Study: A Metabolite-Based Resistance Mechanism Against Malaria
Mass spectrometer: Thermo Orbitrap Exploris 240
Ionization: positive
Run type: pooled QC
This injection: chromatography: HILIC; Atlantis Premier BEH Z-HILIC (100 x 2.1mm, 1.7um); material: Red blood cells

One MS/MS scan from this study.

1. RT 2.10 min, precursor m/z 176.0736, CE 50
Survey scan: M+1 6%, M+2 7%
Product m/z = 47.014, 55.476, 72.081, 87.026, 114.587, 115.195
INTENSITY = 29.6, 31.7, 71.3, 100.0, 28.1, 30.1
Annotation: Best ion formula, uncertain: C7H14NO2S+. Confidence 0.63.
Fragment ions: 72.081 C4H10N+ | 87.026 C4H7S+
Chance of each structure for C7H13NO2S [M+H]+: 2-propyl-1,3-thiazolidine-4-carboxylic acid, CCCC1NC(C(=O)O)CS1 (0.07) | S-[(2-methyl-1,2-oxazolidin-5-yl)methyl] ethanethioate, CC(=O)SCC1CCN(C)O1 (0.03) | none of these (0.90)
